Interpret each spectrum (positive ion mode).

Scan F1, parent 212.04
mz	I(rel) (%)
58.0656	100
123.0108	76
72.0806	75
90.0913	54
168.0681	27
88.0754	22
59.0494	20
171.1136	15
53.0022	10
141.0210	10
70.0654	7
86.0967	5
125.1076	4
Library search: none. No confident formula. Low-mass fragments fit 58.0656 C3H8N+. RT = 1.2 min

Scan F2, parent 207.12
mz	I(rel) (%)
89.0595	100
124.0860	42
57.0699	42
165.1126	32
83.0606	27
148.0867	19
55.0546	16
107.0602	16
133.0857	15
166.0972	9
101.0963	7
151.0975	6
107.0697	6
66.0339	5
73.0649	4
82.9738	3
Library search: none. No confident formula. Low-mass fragments fit 133.0857 C6H13O3+, 83.0606 C4H7N2+, 66.0339 C4H4N+, 57.0699 C4H9+, 55.0546 C4H7+. RT = 1.2 min

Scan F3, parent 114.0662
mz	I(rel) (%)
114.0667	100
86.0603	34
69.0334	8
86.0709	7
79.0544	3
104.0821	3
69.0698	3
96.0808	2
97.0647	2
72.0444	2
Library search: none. No confident formula. Low-mass fragments fit 97.0647 C6H9O+, 86.0709 C3H8N3+, 86.0603 C4H8NO+, 69.0698 C5H9+, 69.0334 C4H5O+. RT = 1.3 min

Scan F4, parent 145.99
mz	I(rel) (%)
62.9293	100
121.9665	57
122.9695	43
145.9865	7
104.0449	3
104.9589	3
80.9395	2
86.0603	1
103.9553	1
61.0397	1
Likely inorganic or metal-containing ion. Estimated probability 0.80. RT = 1.3 min

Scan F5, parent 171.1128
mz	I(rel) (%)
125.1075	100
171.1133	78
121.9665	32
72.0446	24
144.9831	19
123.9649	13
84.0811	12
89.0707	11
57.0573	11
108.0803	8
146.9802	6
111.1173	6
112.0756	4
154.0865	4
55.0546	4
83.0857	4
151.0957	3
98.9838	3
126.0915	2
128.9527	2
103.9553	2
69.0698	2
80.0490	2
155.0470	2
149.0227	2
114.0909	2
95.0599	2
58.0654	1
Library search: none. No confident formula. Low-mass fragments fit 125.1075 C7H13N2+, 108.0803 C7H10N+, 89.0707 C3H9N2O+, 84.0811 C5H10N+, 72.0446 C3H6NO+. RT = 1.3 min

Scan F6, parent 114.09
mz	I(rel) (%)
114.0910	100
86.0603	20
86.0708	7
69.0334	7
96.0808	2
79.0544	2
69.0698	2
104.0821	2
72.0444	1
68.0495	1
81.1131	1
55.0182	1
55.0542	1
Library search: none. No confident formula. Low-mass fragments fit 96.0808 C6H10N+, 86.0708 C3H8N3+, 86.0603 C4H8NO+, 72.0444 C3H6NO+, 69.0698 C5H9+, 69.0334 C4H5O+, 68.0495 C4H6N+. RT = 1.4 min

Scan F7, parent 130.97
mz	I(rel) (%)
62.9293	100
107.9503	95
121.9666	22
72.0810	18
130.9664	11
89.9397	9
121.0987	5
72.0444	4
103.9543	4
Likely inorganic or metal-containing ion. Estimated probability 0.80. RT = 1.4 min

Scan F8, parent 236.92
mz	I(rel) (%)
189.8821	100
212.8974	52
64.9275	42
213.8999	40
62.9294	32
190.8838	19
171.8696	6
Likely inorganic or metal-containing ion. Estimated probability 0.80. RT = 1.4 min

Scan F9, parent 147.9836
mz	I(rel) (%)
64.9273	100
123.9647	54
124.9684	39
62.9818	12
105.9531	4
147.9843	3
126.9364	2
Likely inorganic or metal-containing ion. Estimated probability 0.80. RT = 1.4 min

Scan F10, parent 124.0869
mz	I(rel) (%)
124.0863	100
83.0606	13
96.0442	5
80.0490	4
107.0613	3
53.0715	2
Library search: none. No confident formula. Low-mass fragments fit 83.0606 C4H7N2+, 80.0490 C5H6N+. RT = 1.5 min

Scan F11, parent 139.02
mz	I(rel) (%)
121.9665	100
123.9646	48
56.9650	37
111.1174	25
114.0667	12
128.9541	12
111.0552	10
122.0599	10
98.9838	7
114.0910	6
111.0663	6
Likely inorganic or metal-containing ion. Estimated probability 0.80. RT = 1.5 min

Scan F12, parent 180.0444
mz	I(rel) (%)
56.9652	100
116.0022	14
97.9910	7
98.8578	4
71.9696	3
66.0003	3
Reads as calcium adduct ion (CaC6H10N3O+). Estimated probability 0.90. RT = 1.5 min

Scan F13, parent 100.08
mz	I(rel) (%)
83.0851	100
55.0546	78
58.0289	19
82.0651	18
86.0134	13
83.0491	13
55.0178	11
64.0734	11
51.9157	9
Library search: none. No confident formula. RT = 1.6 min

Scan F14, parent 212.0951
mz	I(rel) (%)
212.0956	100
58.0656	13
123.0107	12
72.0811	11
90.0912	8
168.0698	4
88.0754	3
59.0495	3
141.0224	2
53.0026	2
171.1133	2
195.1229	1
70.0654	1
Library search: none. No confident formula. Low-mass fragments fit 90.0912 C4H12NO+, 88.0754 C4H10NO+, 72.0811 C4H10N+, 59.0495 C3H7O+, 58.0656 C3H8N+. RT = 1.6 min

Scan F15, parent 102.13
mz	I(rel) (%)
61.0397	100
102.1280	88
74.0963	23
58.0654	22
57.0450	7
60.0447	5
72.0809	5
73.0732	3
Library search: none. No confident formula. Low-mass fragments fit 58.0654 C3H8N+. RT = 1.6 min

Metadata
Organism or sample type: Homo sapiens
Instrument: Q Exactive
Clinical group: resistant hypertension patients
Extract: chloroform/methanol/water (1:3:1)
Method: pHILIC, Q Exactive, positive mode MS/MS
Smoking: ExSmoker
Material: urine
Data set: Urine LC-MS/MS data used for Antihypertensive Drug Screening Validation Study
